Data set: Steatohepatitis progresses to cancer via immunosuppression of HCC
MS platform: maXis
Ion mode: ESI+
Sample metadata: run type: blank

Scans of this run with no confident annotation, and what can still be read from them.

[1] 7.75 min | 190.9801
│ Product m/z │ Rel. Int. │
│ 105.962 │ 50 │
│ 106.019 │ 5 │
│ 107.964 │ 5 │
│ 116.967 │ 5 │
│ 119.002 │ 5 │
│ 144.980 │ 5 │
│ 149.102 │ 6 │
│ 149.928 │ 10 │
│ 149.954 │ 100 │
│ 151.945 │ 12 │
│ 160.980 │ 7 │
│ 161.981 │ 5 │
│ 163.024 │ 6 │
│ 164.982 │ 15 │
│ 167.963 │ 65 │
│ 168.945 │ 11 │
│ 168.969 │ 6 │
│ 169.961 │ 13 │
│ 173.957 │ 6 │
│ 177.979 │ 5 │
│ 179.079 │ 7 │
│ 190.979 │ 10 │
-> Likely inorganic or metal-containing ion. Confidence 0.80.

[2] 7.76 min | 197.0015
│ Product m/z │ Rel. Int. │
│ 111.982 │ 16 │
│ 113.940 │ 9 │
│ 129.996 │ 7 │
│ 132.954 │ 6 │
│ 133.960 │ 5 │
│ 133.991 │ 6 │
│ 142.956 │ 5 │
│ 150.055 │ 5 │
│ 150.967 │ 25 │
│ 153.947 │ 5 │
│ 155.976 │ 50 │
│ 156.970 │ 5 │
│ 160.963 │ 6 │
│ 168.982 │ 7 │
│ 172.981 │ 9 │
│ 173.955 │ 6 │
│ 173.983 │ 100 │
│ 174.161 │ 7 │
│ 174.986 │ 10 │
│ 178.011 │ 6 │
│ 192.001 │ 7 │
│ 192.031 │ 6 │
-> Likely inorganic or metal-containing ion. Confidence 0.80.

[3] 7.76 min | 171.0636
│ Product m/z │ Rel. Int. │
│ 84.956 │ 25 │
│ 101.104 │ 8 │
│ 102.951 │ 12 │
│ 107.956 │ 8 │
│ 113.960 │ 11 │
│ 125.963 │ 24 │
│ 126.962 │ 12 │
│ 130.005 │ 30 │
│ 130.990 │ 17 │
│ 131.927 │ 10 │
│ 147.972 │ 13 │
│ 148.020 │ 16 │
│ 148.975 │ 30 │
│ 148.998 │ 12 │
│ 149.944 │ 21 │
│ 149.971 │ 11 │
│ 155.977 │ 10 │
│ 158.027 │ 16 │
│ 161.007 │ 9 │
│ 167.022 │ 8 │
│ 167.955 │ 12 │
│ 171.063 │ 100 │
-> Ion formula probably C8H11O4+. Possibly formed in the source. Some main peaks are unassigned, so the spectrum may be mixed.

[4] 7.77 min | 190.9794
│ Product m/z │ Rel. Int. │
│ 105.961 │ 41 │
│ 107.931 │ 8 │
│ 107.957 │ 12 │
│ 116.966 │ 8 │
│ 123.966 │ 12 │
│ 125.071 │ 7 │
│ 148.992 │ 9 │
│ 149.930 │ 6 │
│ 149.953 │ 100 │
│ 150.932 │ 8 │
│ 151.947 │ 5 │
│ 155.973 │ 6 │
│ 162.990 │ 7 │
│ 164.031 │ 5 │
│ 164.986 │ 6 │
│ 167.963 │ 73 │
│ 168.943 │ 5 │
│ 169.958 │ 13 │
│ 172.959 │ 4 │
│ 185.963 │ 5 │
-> Likely inorganic or metal-containing ion. Confidence 0.80.

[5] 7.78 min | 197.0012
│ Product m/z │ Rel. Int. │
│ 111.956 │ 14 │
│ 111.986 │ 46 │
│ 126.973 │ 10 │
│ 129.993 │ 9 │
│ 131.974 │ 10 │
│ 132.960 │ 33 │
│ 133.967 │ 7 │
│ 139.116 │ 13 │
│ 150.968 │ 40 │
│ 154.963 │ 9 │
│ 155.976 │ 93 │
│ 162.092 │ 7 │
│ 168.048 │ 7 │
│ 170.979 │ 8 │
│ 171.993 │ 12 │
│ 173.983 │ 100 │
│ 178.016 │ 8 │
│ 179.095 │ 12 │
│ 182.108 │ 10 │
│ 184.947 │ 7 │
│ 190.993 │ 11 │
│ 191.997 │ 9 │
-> Likely inorganic or metal-containing ion. Confidence 0.80.

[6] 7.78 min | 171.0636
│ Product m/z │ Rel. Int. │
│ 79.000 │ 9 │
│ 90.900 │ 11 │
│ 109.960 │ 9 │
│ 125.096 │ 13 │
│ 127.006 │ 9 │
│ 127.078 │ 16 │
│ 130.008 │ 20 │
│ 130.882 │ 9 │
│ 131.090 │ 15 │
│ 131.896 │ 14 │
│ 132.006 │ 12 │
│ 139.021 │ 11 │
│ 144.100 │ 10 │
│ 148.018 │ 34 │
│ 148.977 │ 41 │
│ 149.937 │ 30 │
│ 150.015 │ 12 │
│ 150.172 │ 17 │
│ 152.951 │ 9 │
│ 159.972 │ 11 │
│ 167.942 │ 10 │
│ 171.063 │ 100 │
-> Ion formula probably C8H11O4+. Possibly formed in the source. Some main peaks are unassigned, so the spectrum may be mixed.

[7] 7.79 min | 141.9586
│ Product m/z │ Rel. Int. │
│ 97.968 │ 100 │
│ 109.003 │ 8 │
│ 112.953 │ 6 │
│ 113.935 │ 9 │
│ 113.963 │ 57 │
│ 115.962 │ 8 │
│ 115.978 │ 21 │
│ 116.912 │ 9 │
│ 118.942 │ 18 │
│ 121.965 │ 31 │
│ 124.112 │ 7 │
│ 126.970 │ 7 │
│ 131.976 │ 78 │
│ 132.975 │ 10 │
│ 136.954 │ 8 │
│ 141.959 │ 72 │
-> Likely inorganic or metal-containing ion. Confidence 0.80.

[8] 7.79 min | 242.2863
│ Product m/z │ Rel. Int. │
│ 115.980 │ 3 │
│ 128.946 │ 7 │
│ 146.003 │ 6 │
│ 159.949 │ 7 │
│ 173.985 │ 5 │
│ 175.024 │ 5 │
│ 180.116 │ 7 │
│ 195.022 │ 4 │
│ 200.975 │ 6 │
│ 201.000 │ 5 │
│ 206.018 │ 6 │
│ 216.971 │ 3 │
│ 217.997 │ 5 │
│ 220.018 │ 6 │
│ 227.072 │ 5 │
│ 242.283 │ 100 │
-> Ion formula probably C16H36N+. This scan alone may not settle the call.

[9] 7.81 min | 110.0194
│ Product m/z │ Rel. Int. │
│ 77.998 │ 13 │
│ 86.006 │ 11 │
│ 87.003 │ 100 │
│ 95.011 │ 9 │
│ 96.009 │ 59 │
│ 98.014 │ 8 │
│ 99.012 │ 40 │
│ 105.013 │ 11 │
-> Likely magnesium adduct ion: MgC2H7O2Na+. Confidence 0.81.

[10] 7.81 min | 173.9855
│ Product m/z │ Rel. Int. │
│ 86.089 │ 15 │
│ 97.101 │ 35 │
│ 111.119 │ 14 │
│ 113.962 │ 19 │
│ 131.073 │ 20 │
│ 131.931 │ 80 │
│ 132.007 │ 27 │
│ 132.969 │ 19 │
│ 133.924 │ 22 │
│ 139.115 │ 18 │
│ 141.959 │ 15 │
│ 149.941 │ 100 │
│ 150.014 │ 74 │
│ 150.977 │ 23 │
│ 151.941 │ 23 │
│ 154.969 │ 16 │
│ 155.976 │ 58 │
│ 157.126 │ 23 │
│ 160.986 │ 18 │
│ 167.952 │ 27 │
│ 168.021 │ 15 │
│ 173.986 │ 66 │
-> Likely inorganic or metal-containing ion. This scan alone may not settle the call. Confidence 0.78.

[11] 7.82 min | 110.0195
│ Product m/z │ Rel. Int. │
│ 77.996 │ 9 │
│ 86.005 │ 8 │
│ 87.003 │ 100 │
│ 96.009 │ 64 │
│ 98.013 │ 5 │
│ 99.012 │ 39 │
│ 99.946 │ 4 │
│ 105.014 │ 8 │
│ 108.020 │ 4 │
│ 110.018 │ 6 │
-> Likely magnesium adduct ion: MgC2H7O2Na+. Confidence 0.81.

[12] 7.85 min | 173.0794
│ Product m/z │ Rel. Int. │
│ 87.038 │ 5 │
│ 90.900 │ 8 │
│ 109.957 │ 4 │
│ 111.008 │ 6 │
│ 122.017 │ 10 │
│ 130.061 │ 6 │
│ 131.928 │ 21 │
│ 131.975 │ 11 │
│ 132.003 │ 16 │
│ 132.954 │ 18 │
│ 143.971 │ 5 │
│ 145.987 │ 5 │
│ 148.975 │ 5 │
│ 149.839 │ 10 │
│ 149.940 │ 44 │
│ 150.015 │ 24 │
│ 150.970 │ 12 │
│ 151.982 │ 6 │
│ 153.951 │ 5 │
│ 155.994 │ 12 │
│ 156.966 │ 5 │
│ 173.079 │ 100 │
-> Ion formula probably C8H13O4+. This spectrum alone may not be enough to confirm it. Some main peaks are unassigned, so the spectrum may be mixed.

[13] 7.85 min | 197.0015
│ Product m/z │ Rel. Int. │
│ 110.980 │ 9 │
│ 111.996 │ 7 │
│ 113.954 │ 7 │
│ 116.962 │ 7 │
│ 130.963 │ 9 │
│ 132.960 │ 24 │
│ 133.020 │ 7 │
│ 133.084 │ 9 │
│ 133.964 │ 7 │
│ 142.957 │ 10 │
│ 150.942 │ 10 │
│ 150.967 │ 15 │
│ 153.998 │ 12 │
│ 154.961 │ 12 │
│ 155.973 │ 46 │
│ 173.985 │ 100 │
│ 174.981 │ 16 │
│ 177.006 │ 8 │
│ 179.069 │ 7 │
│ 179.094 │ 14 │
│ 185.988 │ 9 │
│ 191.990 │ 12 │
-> Likely inorganic or metal-containing ion. Confidence 0.80.

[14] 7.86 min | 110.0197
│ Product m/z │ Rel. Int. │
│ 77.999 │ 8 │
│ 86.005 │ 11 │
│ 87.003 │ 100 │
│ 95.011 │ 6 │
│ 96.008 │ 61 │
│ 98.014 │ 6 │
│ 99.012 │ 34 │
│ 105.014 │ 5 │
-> Likely magnesium adduct ion: MgC2H7O2Na+. Confidence 0.81.

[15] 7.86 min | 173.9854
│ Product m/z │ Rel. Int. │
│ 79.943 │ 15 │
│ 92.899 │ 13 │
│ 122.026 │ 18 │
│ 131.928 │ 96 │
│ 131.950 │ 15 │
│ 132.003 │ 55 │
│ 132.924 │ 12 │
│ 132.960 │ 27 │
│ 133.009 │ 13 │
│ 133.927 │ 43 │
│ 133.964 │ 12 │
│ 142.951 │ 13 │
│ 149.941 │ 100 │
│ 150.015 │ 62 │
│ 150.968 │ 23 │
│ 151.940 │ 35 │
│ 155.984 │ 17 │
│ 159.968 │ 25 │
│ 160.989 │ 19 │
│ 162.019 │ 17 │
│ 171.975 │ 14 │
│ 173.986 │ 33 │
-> Likely inorganic or metal-containing ion. This scan alone may not settle the call. Confidence 0.78.

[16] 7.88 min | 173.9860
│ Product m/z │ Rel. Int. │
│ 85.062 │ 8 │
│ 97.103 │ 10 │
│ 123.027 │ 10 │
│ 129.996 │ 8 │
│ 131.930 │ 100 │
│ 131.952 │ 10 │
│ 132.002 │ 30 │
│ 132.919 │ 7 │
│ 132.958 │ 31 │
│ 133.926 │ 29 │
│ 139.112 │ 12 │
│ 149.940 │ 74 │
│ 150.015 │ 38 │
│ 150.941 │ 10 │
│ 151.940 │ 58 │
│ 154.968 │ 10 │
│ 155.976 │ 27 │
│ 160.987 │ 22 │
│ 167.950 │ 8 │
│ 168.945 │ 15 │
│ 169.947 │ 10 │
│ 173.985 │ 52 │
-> Likely inorganic or metal-containing ion. Confidence 0.80.

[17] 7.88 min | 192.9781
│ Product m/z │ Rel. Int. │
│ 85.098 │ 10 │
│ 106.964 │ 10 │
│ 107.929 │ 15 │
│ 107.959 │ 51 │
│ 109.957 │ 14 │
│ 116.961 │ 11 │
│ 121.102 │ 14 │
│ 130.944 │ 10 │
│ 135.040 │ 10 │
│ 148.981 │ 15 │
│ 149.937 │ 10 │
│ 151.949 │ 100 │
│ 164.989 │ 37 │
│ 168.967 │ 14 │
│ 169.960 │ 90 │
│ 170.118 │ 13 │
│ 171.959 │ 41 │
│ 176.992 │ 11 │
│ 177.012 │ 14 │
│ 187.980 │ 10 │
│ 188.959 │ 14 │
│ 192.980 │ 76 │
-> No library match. No confident formula.

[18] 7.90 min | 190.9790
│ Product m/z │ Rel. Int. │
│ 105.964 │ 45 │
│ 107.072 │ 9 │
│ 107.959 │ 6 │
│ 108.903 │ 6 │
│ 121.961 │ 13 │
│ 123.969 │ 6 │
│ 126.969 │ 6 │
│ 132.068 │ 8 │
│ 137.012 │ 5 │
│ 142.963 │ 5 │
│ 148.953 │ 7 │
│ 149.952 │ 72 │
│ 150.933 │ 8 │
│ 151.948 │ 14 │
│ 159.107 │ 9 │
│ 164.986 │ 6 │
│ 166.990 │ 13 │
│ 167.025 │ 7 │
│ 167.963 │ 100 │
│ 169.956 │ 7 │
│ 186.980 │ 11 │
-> Likely inorganic or metal-containing ion. Confidence 0.80.

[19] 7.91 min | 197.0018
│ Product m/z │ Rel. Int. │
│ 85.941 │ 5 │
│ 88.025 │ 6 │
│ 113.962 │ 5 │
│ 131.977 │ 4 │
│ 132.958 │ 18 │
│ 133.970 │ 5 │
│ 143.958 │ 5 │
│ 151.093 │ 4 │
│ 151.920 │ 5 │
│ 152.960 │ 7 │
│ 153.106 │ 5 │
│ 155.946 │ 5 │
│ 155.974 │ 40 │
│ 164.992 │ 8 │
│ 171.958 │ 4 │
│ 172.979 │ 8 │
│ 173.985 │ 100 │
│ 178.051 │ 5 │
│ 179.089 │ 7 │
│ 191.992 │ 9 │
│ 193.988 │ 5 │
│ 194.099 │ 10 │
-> Likely inorganic or metal-containing ion. This scan alone may not settle the call. Confidence 0.78.

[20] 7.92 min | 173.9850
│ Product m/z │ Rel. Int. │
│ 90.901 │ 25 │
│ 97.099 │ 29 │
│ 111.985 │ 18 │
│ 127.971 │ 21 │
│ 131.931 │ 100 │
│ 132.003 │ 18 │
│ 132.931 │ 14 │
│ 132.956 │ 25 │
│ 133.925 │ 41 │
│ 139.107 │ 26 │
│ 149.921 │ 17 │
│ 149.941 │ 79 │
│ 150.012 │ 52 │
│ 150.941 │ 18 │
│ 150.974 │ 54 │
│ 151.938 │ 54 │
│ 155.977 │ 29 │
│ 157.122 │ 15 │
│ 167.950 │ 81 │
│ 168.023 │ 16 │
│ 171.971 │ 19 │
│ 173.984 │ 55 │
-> Likely inorganic or metal-containing ion. This scan alone may not settle the call. Confidence 0.78.

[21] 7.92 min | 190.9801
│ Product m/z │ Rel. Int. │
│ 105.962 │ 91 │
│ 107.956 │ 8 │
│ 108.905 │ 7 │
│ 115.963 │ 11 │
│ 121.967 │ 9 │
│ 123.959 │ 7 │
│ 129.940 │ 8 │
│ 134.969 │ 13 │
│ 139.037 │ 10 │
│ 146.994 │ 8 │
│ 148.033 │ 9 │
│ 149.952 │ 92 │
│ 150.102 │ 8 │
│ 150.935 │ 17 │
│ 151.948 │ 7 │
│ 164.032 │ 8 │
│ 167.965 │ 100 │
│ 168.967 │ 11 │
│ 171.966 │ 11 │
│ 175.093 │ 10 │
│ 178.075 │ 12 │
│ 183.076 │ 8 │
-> Likely inorganic or metal-containing ion. Confidence 0.80.

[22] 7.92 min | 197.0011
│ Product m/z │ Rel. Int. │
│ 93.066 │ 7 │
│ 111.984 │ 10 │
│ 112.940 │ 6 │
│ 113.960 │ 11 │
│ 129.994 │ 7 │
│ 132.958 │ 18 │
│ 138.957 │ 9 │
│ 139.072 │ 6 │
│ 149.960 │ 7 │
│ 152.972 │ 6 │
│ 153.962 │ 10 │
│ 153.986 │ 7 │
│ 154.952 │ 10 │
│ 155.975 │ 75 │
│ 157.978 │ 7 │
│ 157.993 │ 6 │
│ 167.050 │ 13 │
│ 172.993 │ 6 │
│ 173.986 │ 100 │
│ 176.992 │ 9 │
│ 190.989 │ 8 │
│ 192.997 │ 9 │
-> Likely inorganic or metal-containing ion. Confidence 0.80.
